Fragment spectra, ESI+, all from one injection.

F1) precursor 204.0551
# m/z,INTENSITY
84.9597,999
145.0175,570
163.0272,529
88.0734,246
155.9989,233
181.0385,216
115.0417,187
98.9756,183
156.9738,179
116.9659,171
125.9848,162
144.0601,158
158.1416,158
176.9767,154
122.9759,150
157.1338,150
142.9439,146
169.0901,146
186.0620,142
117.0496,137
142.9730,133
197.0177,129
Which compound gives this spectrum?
Unknown. Elutes at 1.5 min.

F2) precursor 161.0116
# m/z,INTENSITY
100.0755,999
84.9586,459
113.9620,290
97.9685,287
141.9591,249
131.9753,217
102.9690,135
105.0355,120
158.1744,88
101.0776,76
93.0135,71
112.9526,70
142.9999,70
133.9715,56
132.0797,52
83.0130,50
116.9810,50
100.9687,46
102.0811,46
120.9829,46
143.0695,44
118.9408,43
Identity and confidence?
Likely inorganic or metal-containing ion. Confidence 0.80. Elutes at 1.6 min.

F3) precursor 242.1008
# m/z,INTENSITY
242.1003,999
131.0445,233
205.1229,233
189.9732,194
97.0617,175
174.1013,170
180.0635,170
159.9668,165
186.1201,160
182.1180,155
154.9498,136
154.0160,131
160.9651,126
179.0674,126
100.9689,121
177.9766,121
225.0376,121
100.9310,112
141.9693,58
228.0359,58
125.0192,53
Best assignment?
Ion formula probably C9H17NNaO5+. This ion alone may not settle the call. Some main peaks are unassigned, so the spectrum may be mixed. Elutes at 2.4 min.

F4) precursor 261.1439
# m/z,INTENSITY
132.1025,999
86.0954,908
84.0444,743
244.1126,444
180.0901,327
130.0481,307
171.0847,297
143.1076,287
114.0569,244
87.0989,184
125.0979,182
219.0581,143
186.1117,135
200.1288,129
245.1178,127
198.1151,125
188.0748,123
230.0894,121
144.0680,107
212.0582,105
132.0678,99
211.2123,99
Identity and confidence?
Tentatively gamma-Glutamylleucine, CC(C)CC(NC(=O)CCC(N)C(=O)O)C(=O)O or a related isomer (C11H20N2O5, [M+H]+). Elutes at 2.6 min.

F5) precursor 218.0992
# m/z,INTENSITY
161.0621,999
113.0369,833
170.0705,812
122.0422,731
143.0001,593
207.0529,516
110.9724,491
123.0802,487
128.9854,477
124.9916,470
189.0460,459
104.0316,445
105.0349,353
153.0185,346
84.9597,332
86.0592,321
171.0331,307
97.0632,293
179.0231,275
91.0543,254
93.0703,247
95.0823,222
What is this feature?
Low-mass fragments fit 93.0703 C7H9+, 91.0543 C7H7+. Commonly read as 91.0543 (benzyl or tropylium), though other structures fit. Elutes at 2.8 min.

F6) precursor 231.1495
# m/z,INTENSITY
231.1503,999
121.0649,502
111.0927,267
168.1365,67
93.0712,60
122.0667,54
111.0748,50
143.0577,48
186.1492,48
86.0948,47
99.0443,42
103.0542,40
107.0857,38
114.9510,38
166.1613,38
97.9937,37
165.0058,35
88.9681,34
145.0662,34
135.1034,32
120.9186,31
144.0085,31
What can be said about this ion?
C14H19N2O+; most likely C14H18N2O as [M+H]+. No structure assigned. Confidence 0.73. Elutes at 2.8 min.
Annotated peaks: 231.1503 C14H19N2O+ (precursor) | 121.0649 C8H9O+ (loss of C6H10N2) | 107.0857 C8H11+ (loss of C6H8N2O) | 103.0542 C8H7+ (loss of C6H12N2O)

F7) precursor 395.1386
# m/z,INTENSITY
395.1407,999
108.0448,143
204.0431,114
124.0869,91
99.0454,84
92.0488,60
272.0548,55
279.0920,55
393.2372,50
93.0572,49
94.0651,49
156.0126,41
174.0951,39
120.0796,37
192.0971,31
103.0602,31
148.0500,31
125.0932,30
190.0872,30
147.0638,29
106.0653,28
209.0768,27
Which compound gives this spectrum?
Ion formula probably C17H23N4O5S+. Confidence 0.56. Elutes at 2.8 min.
Candidates for C17H22N4O5S [M+H]+, with the chance of each: 0.39 COCCOCC(=O)Nc1ccc(S(=O)(=O)Nc2cc(C)nc(C)n2)cc1 | 0.61 none of these
Annotated peaks: 395.1407 C17H23N4O5S+ (precursor) | 272.0548 C14H10NO5+ (loss of C3H13N3S) | 192.0971 C6H14N3O4+ | 190.0872 C11H12NO2+ | 174.0951 C8H16NOS+ | 148.0500 C7H6N3O+ | 124.0869 C6H10N3+ | 108.0448 C6H6NO+ | 106.0653 C7H8N+ | 94.0651 C6H8N+ | 93.0572 C6H7N+• | 92.0488 C6H6N+

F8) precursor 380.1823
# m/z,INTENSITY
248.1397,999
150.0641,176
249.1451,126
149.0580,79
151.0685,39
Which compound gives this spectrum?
[M+H]+ of C18H25N3O6, probably CCCCCC(=O)Cc1cnc2ccn(C3OC(CO)C(O)C3O)c(=O)n12. Class: Pyrimidine nucleosides. Confidence 0.75. Elutes at 3.0 min.
Candidates for C18H25N3O6 [M+H]+, with the chance of each: 0.75 CCCCCC(=O)Cc1cnc2ccn(C3OC(CO)C(O)C3O)c(=O)n12 | 0.25 none of these
Annotated peaks: 248.1397 C13H18N3O2+ (piece *n1ccc2ncc(CC(=O)CCCCC)n2c1=O)

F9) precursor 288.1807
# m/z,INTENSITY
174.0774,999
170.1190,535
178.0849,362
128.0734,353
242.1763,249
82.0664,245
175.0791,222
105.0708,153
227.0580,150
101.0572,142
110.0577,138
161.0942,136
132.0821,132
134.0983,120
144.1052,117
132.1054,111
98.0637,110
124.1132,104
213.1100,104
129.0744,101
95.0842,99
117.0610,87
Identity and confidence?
Composition C14H26NO5+; not identified further. This scan alone may not settle the call. Elutes at 3.0 min.

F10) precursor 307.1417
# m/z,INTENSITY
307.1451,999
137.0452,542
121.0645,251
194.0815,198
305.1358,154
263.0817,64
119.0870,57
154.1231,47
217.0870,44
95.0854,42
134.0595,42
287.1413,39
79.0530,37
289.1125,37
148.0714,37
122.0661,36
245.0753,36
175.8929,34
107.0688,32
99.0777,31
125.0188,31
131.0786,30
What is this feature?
Low-mass fragments fit 154.1231 C9H16NO+, 121.0645 C8H9O+, 95.0854 C7H11+. Elutes at 3.0 min.

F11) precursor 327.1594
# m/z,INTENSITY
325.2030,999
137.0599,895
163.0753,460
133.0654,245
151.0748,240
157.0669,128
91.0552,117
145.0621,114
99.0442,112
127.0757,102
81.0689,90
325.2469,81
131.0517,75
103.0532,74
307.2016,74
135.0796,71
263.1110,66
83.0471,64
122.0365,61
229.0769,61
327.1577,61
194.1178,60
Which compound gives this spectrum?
C20H23O4+; most likely C20H22O4 as [M+H]+. No structure assigned. Confidence 0.89. Elutes at 3.1 min.
Candidates for C20H26O6 [M+H-2H2O]+, with the chance of each: 0.10 Secoisolariciresinol, COc1cc(CC(CO)C(CO)Cc2ccc(O)c(OC)c2)ccc1O | 0.90 none of these
Annotated peaks: 327.1577 C20H23O4+ (precursor) | 163.0753 C10H11O2+ (loss of C10H12O2) | 151.0748 C9H11O2+ (loss of C11H12O2) | 137.0599 C8H9O2+ (loss of C12H14O2) | 135.0796 C9H11O+ (loss of C11H12O3) | 133.0654 C9H9O+ (loss of C11H14O3) | 127.0757 C7H11O2+ | 103.0532 C8H7+ | 99.0442 C5H7O2+ | 91.0552 C7H7+

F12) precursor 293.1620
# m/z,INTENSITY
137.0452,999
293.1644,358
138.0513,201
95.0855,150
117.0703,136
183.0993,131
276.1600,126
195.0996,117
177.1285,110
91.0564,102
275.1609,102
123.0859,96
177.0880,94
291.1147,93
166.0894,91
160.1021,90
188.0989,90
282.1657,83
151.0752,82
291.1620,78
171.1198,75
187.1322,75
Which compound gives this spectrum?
Low-mass fragments fit 117.0703 C9H9+, 95.0855 C7H11+. Elutes at 3.1 min.

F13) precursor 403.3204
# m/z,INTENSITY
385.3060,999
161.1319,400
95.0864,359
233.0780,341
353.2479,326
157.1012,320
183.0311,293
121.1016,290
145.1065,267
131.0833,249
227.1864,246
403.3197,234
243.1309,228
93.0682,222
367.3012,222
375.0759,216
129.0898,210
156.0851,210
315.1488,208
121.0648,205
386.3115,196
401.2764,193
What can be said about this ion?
Ion formula probably C26H43O3+. Some main peaks are unassigned, so the spectrum may be mixed. Elutes at 3.4 min.

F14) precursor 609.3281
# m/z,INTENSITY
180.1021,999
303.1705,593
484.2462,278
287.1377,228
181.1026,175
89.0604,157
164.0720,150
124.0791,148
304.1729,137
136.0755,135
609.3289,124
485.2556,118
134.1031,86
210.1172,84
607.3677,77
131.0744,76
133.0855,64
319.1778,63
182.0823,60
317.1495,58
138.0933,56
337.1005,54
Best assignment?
Ion formula probably C33H45N4O7+. Class: Tetrapyrroles and derivatives. Confidence 0.80. Elutes at 3.4 min.
Annotated peaks: 609.3289 C33H45N4O7+ (precursor) | 485.2556 C31H35NO4+• | 317.1495 C17H21N2O4+ | 303.1705 C17H23N2O3+ | 180.1021 C10H14NO2+ | 136.0755 C8H10NO+

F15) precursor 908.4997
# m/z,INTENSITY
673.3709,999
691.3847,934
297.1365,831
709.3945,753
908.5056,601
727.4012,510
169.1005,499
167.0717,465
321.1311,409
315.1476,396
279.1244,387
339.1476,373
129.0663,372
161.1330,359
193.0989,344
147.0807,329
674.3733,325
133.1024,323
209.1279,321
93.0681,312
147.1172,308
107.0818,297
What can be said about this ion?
Composition C47H74NO16+; not identified further. Elutes at 3.4 min.

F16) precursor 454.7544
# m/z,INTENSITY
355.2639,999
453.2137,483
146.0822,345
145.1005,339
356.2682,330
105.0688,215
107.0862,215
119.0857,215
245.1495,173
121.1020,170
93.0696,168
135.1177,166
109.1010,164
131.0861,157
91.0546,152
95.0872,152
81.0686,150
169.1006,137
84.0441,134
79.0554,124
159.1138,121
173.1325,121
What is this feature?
Low-mass fragments fit 173.1325 C13H17+, 169.1006 C13H13+, 131.0861 C10H11+, 119.0857 C9H11+, 109.1010 C8H13+, 107.0862 C8H11+, 93.0696 C7H9+, 91.0546 C7H7+, 84.0441 C4H6NO+. Commonly read as 91.0546 (benzyl or tropylium), though other structures fit. Elutes at 3.5 min.

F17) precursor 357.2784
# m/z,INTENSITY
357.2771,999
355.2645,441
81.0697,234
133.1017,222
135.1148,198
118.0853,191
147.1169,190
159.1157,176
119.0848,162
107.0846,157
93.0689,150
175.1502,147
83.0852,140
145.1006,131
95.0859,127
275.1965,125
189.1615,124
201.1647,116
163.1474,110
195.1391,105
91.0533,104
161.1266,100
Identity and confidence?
Composition C24H37O2+; not identified further. Elutes at 3.6 min.

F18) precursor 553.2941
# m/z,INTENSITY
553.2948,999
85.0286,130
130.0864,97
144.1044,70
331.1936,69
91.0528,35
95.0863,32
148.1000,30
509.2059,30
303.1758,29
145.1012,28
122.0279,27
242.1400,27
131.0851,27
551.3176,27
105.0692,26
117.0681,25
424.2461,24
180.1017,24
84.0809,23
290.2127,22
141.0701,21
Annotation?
Low-mass fragments fit 145.1012 C11H13+, 141.0701 C11H9+, 131.0851 C10H11+, 130.0864 C6H12NO2+, 85.0286 C4H5O2+, 84.0809 C5H10N+. Commonly read as 84.0809 (lysine or pipecolate immonium), though other structures fit. Elutes at 3.7 min.

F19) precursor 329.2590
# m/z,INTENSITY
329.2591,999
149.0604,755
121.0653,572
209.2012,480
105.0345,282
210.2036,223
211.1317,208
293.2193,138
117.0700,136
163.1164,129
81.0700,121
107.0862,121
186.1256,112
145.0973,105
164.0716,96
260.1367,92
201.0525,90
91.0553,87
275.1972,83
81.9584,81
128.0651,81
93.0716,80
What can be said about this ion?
Low-mass fragments fit 121.0653 C8H9O+, 117.0700 C9H9+, 81.0700 C6H9+. Elutes at 3.8 min.

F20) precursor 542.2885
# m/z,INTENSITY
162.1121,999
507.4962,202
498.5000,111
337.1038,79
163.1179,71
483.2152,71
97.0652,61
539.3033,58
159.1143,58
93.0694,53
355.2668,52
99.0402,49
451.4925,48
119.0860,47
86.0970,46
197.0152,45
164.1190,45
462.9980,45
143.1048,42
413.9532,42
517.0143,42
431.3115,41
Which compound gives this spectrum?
Low-mass fragments fit 97.0652 C6H9O+, 93.0694 C7H9+. Elutes at 3.8 min.

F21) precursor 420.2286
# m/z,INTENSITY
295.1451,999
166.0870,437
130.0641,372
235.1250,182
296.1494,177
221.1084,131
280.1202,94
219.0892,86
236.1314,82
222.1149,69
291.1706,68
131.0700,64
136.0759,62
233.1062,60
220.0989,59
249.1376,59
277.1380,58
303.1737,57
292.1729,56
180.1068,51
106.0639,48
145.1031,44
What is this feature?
Ion formula probably C25H30N3O3+. Confidence 0.61. Elutes at 3.8 min.
Annotated peaks: 303.1737 C22H23O+ (loss of C3H7N3O2) | 295.1451 C18H19N2O2+ (loss of C7H11NO) | 291.1706 C16H23N2O3+ (loss of C9H7N) | 166.0870 C9H12NO2+ | 136.0759 C8H10NO+

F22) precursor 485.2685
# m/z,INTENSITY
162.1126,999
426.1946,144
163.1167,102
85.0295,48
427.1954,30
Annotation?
Precursor loses C3H9N to 426.1946. Low-mass fragments fit 162.1126 C7H16NO3+. Elutes at 4.1 min.

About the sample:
Species: Homo sapiens
Acquired on: maXis
Sample: recent antibiotic use: <1 month; extract: ethanol extraction; material: stool
Study: CMI - UVA Fecal Metabolomics 10.11.2018
